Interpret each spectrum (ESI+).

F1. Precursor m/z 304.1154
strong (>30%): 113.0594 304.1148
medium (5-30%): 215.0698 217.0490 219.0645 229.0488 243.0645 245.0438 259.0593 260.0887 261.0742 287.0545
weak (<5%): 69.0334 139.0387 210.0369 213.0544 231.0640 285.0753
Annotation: Ion formula probably C14H19NNaO5+. (p = 0.85). It comes off at 203 s.
Assigned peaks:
- 69.0334 = C4H5O+
- 113.0594 = C6H9O2+ loss of C8H10NNaO3
- 139.0387 = C7H7O3+ loss of C7H12NNaO2
- 213.0544 = C13H9O3+ loss of CH10NNaO2
- 215.0698 = C13H11O3+ loss of CH8NNaO2
- 217.0490 = C12H9O4+ loss of C2H10NNaO
- 219.0645 = C12H11O4+ loss of C2H8NNaO
- 260.0887 = C12H15NNaO4+ loss of C2H4O
- 304.1148 = C14H19NNaO5+ (precursor)

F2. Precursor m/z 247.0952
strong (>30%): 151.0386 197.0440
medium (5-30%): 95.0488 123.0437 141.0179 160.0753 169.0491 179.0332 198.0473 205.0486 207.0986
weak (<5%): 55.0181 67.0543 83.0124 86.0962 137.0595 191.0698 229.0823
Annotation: Likely formula C14H14O4 ([M+H]+, ion C14H15O4+). Some main peaks are unassigned, so the spectrum may be mixed. It comes off at 203 s.

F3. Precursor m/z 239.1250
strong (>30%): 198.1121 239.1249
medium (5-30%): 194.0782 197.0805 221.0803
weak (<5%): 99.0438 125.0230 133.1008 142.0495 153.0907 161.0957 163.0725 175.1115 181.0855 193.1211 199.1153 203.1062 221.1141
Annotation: Ion formula probably C11H20NaO4+. This spectrum alone may not be enough to confirm it. It comes off at 203 s.

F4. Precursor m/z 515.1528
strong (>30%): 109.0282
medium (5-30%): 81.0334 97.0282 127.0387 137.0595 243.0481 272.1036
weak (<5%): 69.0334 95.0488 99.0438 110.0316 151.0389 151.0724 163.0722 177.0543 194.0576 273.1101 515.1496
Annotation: Small ions: 137.0595 C8H9O2+, 127.0387 C6H7O3+, 109.0282 C6H5O2+, 97.0282 C5H5O2+, 81.0334 C5H5O+. It comes off at 204 s.

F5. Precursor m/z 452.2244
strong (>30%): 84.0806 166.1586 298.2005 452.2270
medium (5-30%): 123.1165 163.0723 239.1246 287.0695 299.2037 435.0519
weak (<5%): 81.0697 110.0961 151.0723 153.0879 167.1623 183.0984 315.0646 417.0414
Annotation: [M+Na]+ of C21H35NO8; best candidate, uncertain: COC(=O)CCC(=O)OCCN1C(C)(C)CC(OC(=O)CCC(=O)OC)CC1(C)C. (p = 0.51). It comes off at 204 s.
Assigned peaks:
- 84.0806 = C5H10N+
- 110.0961 = C7H12N+
- 123.1165 = C9H15+
- 163.0723 = C8H12NaO2+
- 166.1586 = C11H20N+
- 239.1246 = C11H20NaO4+
- 298.2005 = C16H28NO4+ loss of C5H7NaO4
- 452.2270 = C21H35NNaO8+ (precursor)
Possible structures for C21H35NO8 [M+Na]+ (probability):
- 51% COC(=O)CCC(=O)OCCN1C(C)(C)CC(OC(=O)CCC(=O)OC)CC1(C)C
- 49% not listed

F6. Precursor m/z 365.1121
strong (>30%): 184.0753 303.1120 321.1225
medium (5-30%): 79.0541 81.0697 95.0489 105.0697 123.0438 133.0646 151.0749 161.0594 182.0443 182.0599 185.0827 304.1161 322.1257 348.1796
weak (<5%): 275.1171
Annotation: Neutral losses: CO2 to 321.1225. Formula candidates: C20H17N2O5+, score 0.72. If right, neutral C20H16N2O5, [M+H]+. If C20H17N2O5+: peaks explained: 321.1225 C19H17N2O3+, 303.1120 C19H15N2O2+, 275.1171 C18H15N2O+, 184.0753 C12H10NO+, 182.0599 C12H8NO+, 182.0443 C8H8NO4+, 161.0594 C10H9O2+, 151.0749 C9H11O2+, 133.0646 C9H9O+, 123.0438 C7H7O2+, 105.0697 C8H9+, 95.0489 C6H7O+, 81.0697 C6H9+, 79.0541 C6H7+. It comes off at 204 s.

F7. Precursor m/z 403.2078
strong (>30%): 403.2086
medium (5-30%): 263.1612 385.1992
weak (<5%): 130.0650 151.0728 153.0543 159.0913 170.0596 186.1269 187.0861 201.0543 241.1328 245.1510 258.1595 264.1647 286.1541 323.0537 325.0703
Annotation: Likely formula C21H32O6 ([M+Na]+, ion C21H32NaO6+). (p = 0.82). It comes off at 205 s.
Assigned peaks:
- 151.0728 = C7H12NaO2+
- 153.0543 = C8H9O3+
- 201.0543 = C12H9O3+
- 245.1510 = C14H22NaO2+ loss of C7H10O4
- 263.1612 = C14H24NaO3+ loss of C7H8O3
- 403.2086 = C21H32NaO6+ (precursor)

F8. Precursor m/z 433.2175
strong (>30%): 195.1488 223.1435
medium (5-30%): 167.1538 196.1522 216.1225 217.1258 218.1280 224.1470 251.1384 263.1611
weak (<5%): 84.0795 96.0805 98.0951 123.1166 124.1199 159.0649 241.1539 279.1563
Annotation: Small ions: 167.1538 C10H19N2+. Formula candidates: C20H37N2O4S2+, score 0.29. It comes off at 206 s.

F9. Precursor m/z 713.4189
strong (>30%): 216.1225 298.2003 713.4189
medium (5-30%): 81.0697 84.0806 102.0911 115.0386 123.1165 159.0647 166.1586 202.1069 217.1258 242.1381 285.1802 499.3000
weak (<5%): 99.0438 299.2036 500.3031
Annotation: Ion formula probably C36H61N2O12+. (p = 0.67). It comes off at 210 s.
Assigned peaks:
- 81.0697 = C6H9+
- 84.0806 = C5H10N+
- 102.0911 = C5H12NO+
- 115.0386 = C5H7O3+
- 123.1165 = C9H15+
- 159.0647 = C7H11O4+
- 166.1586 = C11H20N+
- 202.1069 = C9H16NO4+
- 216.1225 = C10H18NO4+
- 242.1381 = C12H20NO4+
- 285.1802 = C14H25N2O4+
- 298.2003 = C16H28NO4+
- 499.3000 = C25H43N2O8+
- 713.4189 = C36H61N2O12+ (precursor)

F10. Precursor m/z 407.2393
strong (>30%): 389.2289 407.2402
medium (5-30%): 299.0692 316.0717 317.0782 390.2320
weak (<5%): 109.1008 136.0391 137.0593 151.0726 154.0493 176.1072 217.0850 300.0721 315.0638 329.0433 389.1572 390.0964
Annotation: Likely formula C21H36O6 ([M+Na]+, ion C21H36NaO6+). (p = 0.71). It comes off at 211 s.
Assigned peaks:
- 109.1008 = C8H13+
- 151.0726 = C7H12NaO2+
- 389.2289 = C21H34NaO5+ loss of H2O
- 407.2402 = C21H36NaO6+ (precursor)

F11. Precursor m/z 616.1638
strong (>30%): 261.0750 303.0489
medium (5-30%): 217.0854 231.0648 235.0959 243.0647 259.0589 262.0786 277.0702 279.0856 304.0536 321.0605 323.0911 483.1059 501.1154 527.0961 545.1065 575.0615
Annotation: Likely formula C29H26O14 ([M+NH4]+, ion C29H30NO14+). A better scan would help confirm this. (p = 0.79). It comes off at 212 s.
Assigned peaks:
- 217.0854 = C13H13O3+
- 231.0648 = C13H11O4+
- 235.0959 = C13H15O4+
- 243.0647 = C14H11O4+
- 259.0589 = C14H11O5+
- 261.0750 = C14H13O5+
- 277.0702 = C14H13O6+
- 279.0856 = C14H15O6+
- 303.0489 = C15H11O7+
- 321.0605 = C15H13O8+
- 323.0911 = C19H15O5+
- 483.1059 = C28H19O8+ loss of CH11NO6
- 501.1154 = C28H21O9+ loss of CH9NO5
- 527.0961 = C29H19O10+ loss of H11NO4
- 545.1065 = C29H21O11+ loss of H9NO3

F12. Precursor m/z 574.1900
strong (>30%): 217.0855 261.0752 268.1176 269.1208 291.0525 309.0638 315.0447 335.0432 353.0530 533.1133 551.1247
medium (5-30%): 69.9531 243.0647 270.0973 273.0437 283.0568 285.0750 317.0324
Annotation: Ion formula probably C28H32NO12+. It comes off at 213 s.

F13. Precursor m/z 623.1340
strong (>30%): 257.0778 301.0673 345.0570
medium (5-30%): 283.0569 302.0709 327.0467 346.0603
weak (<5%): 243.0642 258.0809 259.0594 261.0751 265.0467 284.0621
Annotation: Ion formula probably C29H28NaO14+. This ion alone may not settle the call. (p = 0.77). It comes off at 213 s.
Assigned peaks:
- 257.0778 = C13H14NaO4+
- 283.0569 = C14H12NaO5+
- 301.0673 = C14H14NaO6+
- 327.0467 = C15H12NaO7+
- 345.0570 = C15H14NaO8+

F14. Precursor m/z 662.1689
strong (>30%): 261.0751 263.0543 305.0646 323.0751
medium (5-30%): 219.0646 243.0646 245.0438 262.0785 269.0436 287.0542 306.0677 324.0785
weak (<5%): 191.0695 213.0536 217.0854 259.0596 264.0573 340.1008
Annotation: Ion formula probably C30H32NO16+. This ion alone may not settle the call. (p = 0.65). It comes off at 214 s.
Assigned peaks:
- 219.0646 = C12H11O4+
- 243.0646 = C14H11O4+
- 245.0438 = C13H9O5+
- 261.0751 = C14H13O5+
- 263.0543 = C13H11O6+
- 269.0436 = C15H9O5+
- 287.0542 = C15H11O6+
- 305.0646 = C15H13O7+
- 323.0751 = C15H15O8+

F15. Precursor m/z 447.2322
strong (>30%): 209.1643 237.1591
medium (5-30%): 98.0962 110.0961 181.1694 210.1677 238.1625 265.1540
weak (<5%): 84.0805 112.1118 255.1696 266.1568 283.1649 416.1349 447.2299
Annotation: Formula candidates: C20H35N2O9+, score 0.71. If C20H35N2O9+: main product ions: 265.1540 C14H21N2O3+, 237.1591 C13H21N2O2+, 209.1643 C12H21N2O+, 181.1694 C11H21N2+, 112.1118 C7H14N+, 110.0961 C7H12N+, 98.0962 C6H12N+. It comes off at 214 s.

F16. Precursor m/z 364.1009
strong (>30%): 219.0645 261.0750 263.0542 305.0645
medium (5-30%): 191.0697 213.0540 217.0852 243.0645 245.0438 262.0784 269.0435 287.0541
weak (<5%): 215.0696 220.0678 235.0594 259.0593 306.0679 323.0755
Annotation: Ion formula probably C17H18NO8+. (p = 0.77). It comes off at 215 s.
Assigned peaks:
- 191.0697 = C11H11O3+ loss of C6H7NO5
- 213.0540 = C13H9O3+ loss of C4H9NO5
- 215.0696 = C13H11O3+ loss of C4H7NO5
- 217.0852 = C13H13O3+ loss of C4H5NO5
- 219.0645 = C12H11O4+ loss of C5H7NO4
- 243.0645 = C14H11O4+ loss of C3H7NO4
- 245.0438 = C13H9O5+ loss of C4H9NO3
- 259.0593 = C14H11O5+ loss of C3H7NO3
- 261.0750 = C14H13O5+ loss of C3H5NO3
- 263.0542 = C13H11O6+ loss of C4H7NO2
- 269.0435 = C15H9O5+ loss of C2H9NO3
- 287.0541 = C15H11O6+ loss of C2H7NO2
- 305.0645 = C15H13O7+ loss of C2H5NO

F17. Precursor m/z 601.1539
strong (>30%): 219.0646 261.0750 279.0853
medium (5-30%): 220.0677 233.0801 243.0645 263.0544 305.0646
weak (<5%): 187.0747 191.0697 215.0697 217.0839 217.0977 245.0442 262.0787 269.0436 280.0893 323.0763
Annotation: Ion formula probably C29H29O14+. (p = 0.80). It comes off at 215 s.
Assigned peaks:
- 219.0646 = C12H11O4+
- 233.0801 = C13H13O4+
- 243.0645 = C14H11O4+
- 261.0750 = C14H13O5+
- 263.0544 = C13H11O6+
- 269.0436 = C15H9O5+
- 279.0853 = C14H15O6+
- 305.0646 = C15H13O7+

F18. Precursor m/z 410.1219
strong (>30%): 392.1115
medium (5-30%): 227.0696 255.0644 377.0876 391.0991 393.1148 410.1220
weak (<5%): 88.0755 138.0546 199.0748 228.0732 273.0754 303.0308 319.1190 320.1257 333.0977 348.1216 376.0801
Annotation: Ion formula probably C22H20NO7+. (p = 0.53). It comes off at 216 s.
Assigned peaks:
- 227.0696 = C14H11O3+ loss of C8H9NO4
- 255.0644 = C15H11O4+ loss of C7H9NO3
- 376.0801 = C21H14NO6+ loss of CH6O
- 392.1115 = C22H18NO6+ loss of H2O
- 410.1220 = C22H20NO7+ (precursor)

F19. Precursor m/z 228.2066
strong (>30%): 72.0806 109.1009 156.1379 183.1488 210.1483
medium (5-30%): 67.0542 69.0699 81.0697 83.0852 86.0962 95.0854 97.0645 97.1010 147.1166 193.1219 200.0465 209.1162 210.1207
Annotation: Composition C12H26N3O+; not identified further. A better scan would help confirm this. (p = 0.94). It comes off at 216 s.
Assigned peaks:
- 67.0542 = C5H7+ loss of C7H19N3O
- 69.0699 = C5H9+ loss of C7H17N3O
- 72.0806 = C4H10N+ loss of C8H16N2O
- 81.0697 = C6H9+ loss of C6H17N3O
- 83.0852 = C6H11+ loss of C6H15N3O
- 86.0962 = C5H12N+ loss of C7H14N2O
- 95.0854 = C7H11+ loss of C5H15N3O
- 97.0645 = C6H9O+ loss of C6H17N3
- 97.1010 = C7H13+ loss of C5H13N3O
- 109.1009 = C8H13+ loss of C4H13N3O
- 156.1379 = C9H18NO+ loss of C3H8N2
- 183.1488 = C10H19N2O+ loss of C2H7N

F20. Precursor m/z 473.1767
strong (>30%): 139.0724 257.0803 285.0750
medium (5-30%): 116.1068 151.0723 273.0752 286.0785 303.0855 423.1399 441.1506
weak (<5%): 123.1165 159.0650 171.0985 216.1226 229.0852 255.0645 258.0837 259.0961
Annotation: Likely formula C23H30O9 ([M+Na]+, ion C23H30NaO9+). A better scan would help confirm this. (p = 0.86). It comes off at 217 s.
Assigned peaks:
- 139.0724 = C6H12NaO2+
- 151.0723 = C7H12NaO2+
- 171.0985 = C7H16NaO3+
- 257.0803 = C15H13O4+
- 273.0752 = C15H13O5+
- 285.0750 = C16H13O5+ loss of C7H17NaO4
- 303.0855 = C16H15O6+ loss of C7H15NaO3
- 441.1506 = C22H26NaO8+ loss of CH4O

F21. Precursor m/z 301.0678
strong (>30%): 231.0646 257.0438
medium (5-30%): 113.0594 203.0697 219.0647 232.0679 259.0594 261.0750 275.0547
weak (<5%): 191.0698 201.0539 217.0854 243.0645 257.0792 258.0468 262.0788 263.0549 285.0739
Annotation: Likely formula C14H14O6 ([M+Na]+, ion C14H14NaO6+). A better scan would help confirm this. (p = 0.86). It comes off at 217 s.
Assigned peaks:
- 113.0594 = C6H9O2+ loss of C8H5NaO4
- 203.0697 = C12H11O3+ loss of C2H3NaO3
- 219.0647 = C12H11O4+ loss of C2H3NaO2
- 231.0646 = C13H11O4+ loss of CH3NaO2
- 259.0594 = C14H11O5+ loss of H3NaO
- 261.0750 = C14H13O5+ loss of HNaO
Possible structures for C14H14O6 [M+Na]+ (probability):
- 10% Alternarienonic acid, COc1cc(O)c(C(=O)O)c(C2=C(C)CC(O)C2=O)c1
- 3% COc1cc(O)c2c(c1)C(C(=O)O)=C(C)CC(O)C2=O
- 87% not listed

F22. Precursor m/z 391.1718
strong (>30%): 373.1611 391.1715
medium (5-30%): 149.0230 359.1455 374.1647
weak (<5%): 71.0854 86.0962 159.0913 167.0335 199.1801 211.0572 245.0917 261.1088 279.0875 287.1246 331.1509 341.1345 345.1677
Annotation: Likely formula C19H28O7 ([M+Na]+, ion C19H28NaO7+). (p = 0.74). It comes off at 218 s.
Assigned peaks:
- 149.0230 = C8H5O3+
- 211.0572 = C8H12NaO5+ loss of C11H16O2
- 287.1246 = C15H20NaO4+ loss of C4H8O3
- 331.1509 = C17H24NaO5+ loss of C2H4O2
- 359.1455 = C18H24NaO6+ loss of CH4O
- 373.1611 = C19H26NaO6+ loss of H2O
- 391.1715 = C19H28NaO7+ (precursor)

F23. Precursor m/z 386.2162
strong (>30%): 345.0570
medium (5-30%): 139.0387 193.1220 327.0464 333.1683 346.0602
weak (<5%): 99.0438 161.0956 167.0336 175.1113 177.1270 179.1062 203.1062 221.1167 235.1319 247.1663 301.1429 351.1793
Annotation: Composition C19H32NO7+; not identified further. A better scan would help confirm this. Some main peaks are unassigned, so the spectrum may be mixed. It comes off at 219 s.

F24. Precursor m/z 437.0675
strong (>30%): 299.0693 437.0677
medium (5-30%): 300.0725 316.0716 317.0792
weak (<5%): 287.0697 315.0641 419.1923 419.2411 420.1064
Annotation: Formula candidates: C15H21N2O9S2+, score 0.11. It comes off at 219 s.

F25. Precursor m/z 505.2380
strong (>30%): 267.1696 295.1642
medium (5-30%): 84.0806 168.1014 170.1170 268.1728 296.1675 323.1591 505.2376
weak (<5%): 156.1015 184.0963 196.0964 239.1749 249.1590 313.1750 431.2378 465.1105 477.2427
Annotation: Formula candidates: C22H37N2O11+, score 0.79; C23H41N2O6S2+, score 0.18. If right, neutral C22H36N2O11, [M+H]+. If C22H37N2O11+: main product ions: 323.1591 C16H23N2O5+, 295.1642 C15H23N2O4+, 267.1696 C14H23N2O3+, 170.1170 C9H16NO2+, 168.1014 C9H14NO2+, 156.1015 C8H14NO2+, 84.0806 C5H10N+. It comes off at 221 s.

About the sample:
Species: Alternaria
Acquired on: Q Exactive
Study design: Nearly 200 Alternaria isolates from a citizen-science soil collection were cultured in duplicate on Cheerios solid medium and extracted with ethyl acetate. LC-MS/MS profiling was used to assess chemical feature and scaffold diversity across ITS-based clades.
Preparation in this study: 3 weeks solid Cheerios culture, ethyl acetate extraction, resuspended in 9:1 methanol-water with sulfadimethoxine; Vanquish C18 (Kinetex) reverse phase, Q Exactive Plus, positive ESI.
This injection: method: C18 reverse phase, positive ESI, Q Exactive; extract: ethyl acetate; time: 3 weeks; material: fungal culture extract
Dataset: Chemical and Genetic Fungal Diversity
Repository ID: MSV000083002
